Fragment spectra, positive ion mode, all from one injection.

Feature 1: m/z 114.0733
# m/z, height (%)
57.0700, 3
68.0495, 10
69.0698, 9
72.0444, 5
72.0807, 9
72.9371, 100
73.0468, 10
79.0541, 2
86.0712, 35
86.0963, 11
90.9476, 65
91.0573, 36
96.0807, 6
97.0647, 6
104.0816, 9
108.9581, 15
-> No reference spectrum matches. No formula scored well. Retention 258 s.

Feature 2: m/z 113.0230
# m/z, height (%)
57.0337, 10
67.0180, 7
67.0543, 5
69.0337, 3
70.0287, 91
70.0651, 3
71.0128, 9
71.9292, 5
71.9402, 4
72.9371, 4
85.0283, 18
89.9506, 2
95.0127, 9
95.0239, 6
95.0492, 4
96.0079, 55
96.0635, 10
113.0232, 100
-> The ion is C5H5O3+. A better scan would help confirm this. Retention 258 s.

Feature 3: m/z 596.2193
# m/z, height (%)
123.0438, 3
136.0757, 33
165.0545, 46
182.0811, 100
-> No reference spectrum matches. Candidate ion formulas, none certain: C24H38NO16+ (score 0.38, explains 81%). By mass alone: 136.0757 C8H10NO+. Commonly read as 136.0757 (tyrosine immonium), though other structures fit. Retention 261 s.

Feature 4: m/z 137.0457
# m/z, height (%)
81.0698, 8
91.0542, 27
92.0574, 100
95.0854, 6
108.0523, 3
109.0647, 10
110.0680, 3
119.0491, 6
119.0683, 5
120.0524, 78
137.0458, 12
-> Likely formula C5H4N4O ([M+H]+, ion C5H5N4O+). Some main peaks are unassigned, so the spectrum may be mixed. Retention 261 s.

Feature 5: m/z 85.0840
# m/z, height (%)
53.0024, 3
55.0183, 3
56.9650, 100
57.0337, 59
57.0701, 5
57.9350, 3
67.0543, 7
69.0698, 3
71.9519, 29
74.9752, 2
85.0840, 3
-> The ion is C5H10N+. The selected precursor is its M+1 isotope peak. Retention 262 s.

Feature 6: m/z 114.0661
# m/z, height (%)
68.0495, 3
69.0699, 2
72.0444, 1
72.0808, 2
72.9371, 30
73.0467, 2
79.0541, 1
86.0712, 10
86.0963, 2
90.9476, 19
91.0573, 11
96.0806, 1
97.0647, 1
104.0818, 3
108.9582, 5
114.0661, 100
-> The ion is C4H8N3O+. A better scan would help confirm this. Retention 263 s.

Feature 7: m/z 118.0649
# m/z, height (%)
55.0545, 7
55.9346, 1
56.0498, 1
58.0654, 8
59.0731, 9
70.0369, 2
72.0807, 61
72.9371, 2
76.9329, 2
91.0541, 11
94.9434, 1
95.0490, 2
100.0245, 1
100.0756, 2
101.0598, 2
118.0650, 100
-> The ion is C8H8N+. Retention 263 s.

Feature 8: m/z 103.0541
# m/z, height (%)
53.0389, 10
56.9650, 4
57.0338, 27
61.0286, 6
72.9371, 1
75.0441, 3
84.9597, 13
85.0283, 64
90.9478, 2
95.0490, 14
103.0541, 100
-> The ion is C8H7+. Another ion of the same compound would help confirm this. Retention 263 s.

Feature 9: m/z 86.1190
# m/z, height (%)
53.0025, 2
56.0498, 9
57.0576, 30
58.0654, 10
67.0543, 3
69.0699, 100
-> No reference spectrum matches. No formula scored well. Retention 263 s.

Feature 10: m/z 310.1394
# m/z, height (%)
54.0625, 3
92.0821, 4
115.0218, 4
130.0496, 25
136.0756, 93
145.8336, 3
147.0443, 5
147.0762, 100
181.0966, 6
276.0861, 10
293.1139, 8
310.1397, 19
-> [M+H]+ of C14H19N3O5; probably tyrosylglutamine, NC(=O)CCC(NC(=O)C(N)Cc1ccc(O)cc1)C(=O)O or a near isomer. Class: Carboxylic acids and derivatives. Estimated probability 0.77. Retention 264 s.
Possible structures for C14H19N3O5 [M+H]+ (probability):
  0.77 tyrosylglutamine, NC(=O)CCC(NC(=O)C(N)Cc1ccc(O)cc1)C(=O)O
  0.23 none of these
Peak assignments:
  m/z 130.0496 C5H8NO3+ (C9H12N2O2 lost)
  m/z 136.0756 C8H10NO+ (C6H10N2O4 lost)
  m/z 147.0443 C9H7O2+ (C5H13N3O3 lost)
  m/z 147.0762 C5H11N2O3+ (C9H9NO2 lost)
  m/z 181.0966 C9H13N2O2+ (C5H7NO3 lost)
  m/z 293.1139 C14H17N2O5+ (NH3 lost)
  m/z 310.1397 precursor

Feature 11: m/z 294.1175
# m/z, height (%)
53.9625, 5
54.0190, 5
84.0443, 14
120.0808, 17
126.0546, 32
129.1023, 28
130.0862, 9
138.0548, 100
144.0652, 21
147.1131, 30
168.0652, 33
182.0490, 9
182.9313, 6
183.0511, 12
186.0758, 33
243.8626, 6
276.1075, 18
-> [M+H]+ of C11H19NO8; probably N-Acetylmuramic Acid, CC(=O)NC1C(O)OC(CO)C(O)C1OC(C)C(=O)O or a near isomer. Class: Organooxygen compounds. Estimated probability 0.86. Retention 264 s.
Possible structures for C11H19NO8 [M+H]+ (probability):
  0.36 N-Acetylmuramic Acid, CC(=O)NC1C(O)OC(CO)C(O)C1OC(C)C(=O)O
  0.64 none of these
Peak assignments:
  m/z 84.0443 C4H6NO+
  m/z 120.0808 C8H10N+ (C3H10O8 lost)
  m/z 126.0546 C6H8NO2+ (C5H12O6 lost)
  m/z 130.0862 C6H12NO2+ (C5H8O6 lost)
  m/z 138.0548 C7H8NO2+ (C4H12O6 lost)
  m/z 144.0652 C6H10NO3+ (C5H10O5 lost)
  m/z 168.0652 C8H10NO3+ (C3H10O5 lost)
  m/z 186.0758 C8H12NO4+ (C3H8O4 lost)
  m/z 276.1075 C11H18NO7+ (H2O lost)

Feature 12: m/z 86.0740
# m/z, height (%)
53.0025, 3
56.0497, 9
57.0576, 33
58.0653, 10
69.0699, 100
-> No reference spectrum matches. No formula scored well. By mass alone: 69.0699 C5H9+. Retention 265 s.

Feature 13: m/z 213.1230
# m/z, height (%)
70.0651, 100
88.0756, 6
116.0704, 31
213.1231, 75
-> Tentatively Pro-Pro, O=C(O)C1CCCN1C(=O)C1CCCN1 or a related isomer (C10H16N2O3, [M+H]+). Class: Carboxylic acids and derivatives. Estimated probability 0.61. Retention 265 s.
Possible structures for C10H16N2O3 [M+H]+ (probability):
  0.61 Pro-Pro, O=C(O)C1CCCN1C(=O)C1CCCN1
  0.39 none of these
Peak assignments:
  m/z 70.0651 C4H8N+ (C6H9NO3 lost)
  m/z 88.0756 C4H10NO+ (C6H7NO2 lost)
  m/z 116.0704 C5H10NO2+ (C5H7NO lost)
  m/z 213.1231 precursor

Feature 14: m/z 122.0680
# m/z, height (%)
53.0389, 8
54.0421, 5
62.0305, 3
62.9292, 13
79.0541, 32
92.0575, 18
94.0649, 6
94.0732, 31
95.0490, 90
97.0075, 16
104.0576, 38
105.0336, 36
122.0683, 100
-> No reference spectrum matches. No formula scored well. Neutral losses: H2O to 104.0576, CO to 94.0732, CH2O to 92.0575. By mass alone: 53.0389 C4H5+. Retention 265 s.

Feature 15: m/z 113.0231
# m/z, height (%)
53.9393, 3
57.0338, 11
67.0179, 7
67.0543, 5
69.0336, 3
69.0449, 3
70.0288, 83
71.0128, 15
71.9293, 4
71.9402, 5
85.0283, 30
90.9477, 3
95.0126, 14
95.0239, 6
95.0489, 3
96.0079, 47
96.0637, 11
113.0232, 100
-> The ion is C5H5O3+. A better scan would help confirm this. Retention 265 s.

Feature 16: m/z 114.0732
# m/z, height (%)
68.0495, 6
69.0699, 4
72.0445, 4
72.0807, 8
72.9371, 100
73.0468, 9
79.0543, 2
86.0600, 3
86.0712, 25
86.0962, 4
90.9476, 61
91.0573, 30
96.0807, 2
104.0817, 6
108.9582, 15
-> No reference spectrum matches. No formula scored well. Retention 265 s.

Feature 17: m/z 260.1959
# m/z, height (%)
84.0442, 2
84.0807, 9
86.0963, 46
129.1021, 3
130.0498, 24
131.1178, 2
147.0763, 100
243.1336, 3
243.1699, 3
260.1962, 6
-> [M+H]+ of C12H25N3O3; probably H-Lys-Leu-OH, CC(C)CC(NC(=O)C(N)CCCCN)C(=O)O or a near isomer. Class: Carboxylic acids and derivatives. Estimated probability 0.72. Retention 265 s.
Possible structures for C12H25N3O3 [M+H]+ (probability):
  0.09 Lysyl-Isoleucine, CCC(C)C(NC(=O)C(N)CCCCN)C(=O)O
  0.05 isoleucyl-lysine, CCC(C)C(N)C(=O)NC(CCCCN)C(=O)O
  0.05 H-Lys-Leu-OH, CC(C)CC(NC(=O)C(N)CCCCN)C(=O)O
  0.03 6-amino-2-(2-aminohexanoylamino)hexanoic acid, CCCCC(N)C(=O)NC(CCCCN)C(=O)O
  0.78 none of these
Peak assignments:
  m/z 84.0807 C5H10N+ (C7H16N2O3 lost)
  m/z 86.0963 C5H12N+ (C7H14N2O3 lost)
  m/z 130.0498 C5H8NO3+ (C7H18N2 lost)
  m/z 147.0763 C5H11N2O3+ (C7H15N lost)
  m/z 260.1962 precursor

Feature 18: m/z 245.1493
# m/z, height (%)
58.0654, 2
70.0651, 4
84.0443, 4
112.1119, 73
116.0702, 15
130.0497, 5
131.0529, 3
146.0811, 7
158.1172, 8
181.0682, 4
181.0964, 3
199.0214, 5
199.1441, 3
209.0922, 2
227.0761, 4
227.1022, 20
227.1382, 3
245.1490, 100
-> Likely formula C11H20N2O4 ([M+H]+, ion C11H21N2O4+). Class: Carboxylic acids and derivatives. Estimated probability 0.88. Retention 266 s.
Possible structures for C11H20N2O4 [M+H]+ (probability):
  0.14 2-(azocane-2-carbonylamino)-3-hydroxypropanoic acid, O=C(O)C(CO)NC(=O)C1CCCCCCN1
  0.86 none of these
Peak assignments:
  m/z 70.0651 C4H8N+ (C7H13NO4 lost)
  m/z 84.0443 C4H6NO+ (C7H15NO3 lost)
  m/z 112.1119 C7H14N+ (C4H7NO4 lost)
  m/z 116.0702 C5H10NO2+ (C6H11NO2 lost)
  m/z 130.0497 C5H8NO3+ (C6H13NO lost)
  m/z 146.0811 C6H12NO3+ (C5H9NO lost)
  m/z 158.1172 C8H16NO2+ (C3H5NO2 lost)
  m/z 181.0964 C9H13N2O2+ (C2H8O2 lost)
  m/z 199.1441 C10H19N2O2+ (CH2O2 lost)
  m/z 227.1382 C11H19N2O3+ (H2O lost)
  m/z 245.1490 precursor

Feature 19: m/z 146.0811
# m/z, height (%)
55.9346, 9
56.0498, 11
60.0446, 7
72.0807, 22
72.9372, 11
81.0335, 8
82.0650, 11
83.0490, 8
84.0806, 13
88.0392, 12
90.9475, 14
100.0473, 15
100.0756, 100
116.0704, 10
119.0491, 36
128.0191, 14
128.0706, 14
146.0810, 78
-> Likely formula C6H11NO3 ([M+H]+, ion C6H12NO3+). Class: Carboxylic acids and derivatives. Estimated probability 0.80. Retention 266 s.
Peak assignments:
  m/z 56.0498 C3H6N+ (C3H6O3 lost)
  m/z 60.0446 C2H6NO+ (C4H6O2 lost)
  m/z 72.0807 C4H10N+ (C2H2O3 lost)
  m/z 81.0335 C5H5O+ (CH7NO2 lost)
  m/z 82.0650 C5H8N+ (CH2O2 + H2O lost)
  m/z 83.0490 C5H7O+ (CH5NO2 lost)
  m/z 84.0806 C5H10N+ (CH2O3 lost)
  m/z 88.0392 C3H6NO2+ (C3H6O lost)
  m/z 100.0756 C5H10NO+ (CH2O2 lost)
  m/z 116.0704 C5H10NO2+ (CH2O lost)
  m/z 128.0706 C6H10NO2+ (H2O lost)
  m/z 146.0810 precursor

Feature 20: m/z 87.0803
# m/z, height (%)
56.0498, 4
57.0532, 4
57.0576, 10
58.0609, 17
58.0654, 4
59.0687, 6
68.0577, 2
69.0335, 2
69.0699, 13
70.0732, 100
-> Likely formula C5H10O ([M+H]+, ion C5H11O+). Retention 268 s.

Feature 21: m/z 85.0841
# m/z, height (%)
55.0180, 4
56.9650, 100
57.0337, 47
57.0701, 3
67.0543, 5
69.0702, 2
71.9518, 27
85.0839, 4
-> The ion is C5H10N+. The selected precursor is its M+1 isotope peak. Retention 269 s.

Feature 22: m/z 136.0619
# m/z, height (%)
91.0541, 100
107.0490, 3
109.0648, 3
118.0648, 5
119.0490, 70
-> The ion is C5H6N5+. Some main peaks are unassigned, so the spectrum may be mixed. Retention 269 s.

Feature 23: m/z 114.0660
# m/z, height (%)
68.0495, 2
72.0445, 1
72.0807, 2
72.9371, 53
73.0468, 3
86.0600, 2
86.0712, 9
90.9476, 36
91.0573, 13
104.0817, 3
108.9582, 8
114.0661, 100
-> The ion is C4H8N3O+. A better scan would help confirm this. Some main peaks are unassigned, so the spectrum may be mixed. Retention 270 s.

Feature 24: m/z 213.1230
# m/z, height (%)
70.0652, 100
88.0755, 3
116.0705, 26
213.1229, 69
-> Tentatively Pro-Pro, O=C(O)C1CCCN1C(=O)C1CCCN1 or a related isomer (C10H16N2O3, [M+H]+). Class: Carboxylic acids and derivatives. Estimated probability 0.61. Retention 272 s.
Possible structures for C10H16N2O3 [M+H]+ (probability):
  0.61 Pro-Pro, O=C(O)C1CCCN1C(=O)C1CCCN1
  0.39 none of these
Peak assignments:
  m/z 70.0652 C4H8N+ (C6H9NO3 lost)
  m/z 116.0705 C5H10NO2+ (C5H7NO lost)
  m/z 213.1229 precursor

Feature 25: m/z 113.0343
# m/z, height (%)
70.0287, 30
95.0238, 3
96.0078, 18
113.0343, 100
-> [M+H]+ of C4H4N2O2, probably Uracil, O=c1cc[nH]c(=O)[nH]1. Class: Diazines. Estimated probability 0.80. Retention 273 s.
Possible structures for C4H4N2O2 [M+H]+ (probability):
  0.80 Uracil, O=c1cc[nH]c(=O)[nH]1
  0.20 none of these
Peak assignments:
  m/z 70.0287 C3H4NO+ (HNCO lost)
  m/z 95.0238 C4H3N2O+ (H2O lost)
  m/z 96.0078 C4H2NO2+ (NH3 lost)
  m/z 113.0343 precursor

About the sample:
Organism: Homo sapiens
Method: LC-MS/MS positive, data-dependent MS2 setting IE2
Material: vaginal fluid
Dataset: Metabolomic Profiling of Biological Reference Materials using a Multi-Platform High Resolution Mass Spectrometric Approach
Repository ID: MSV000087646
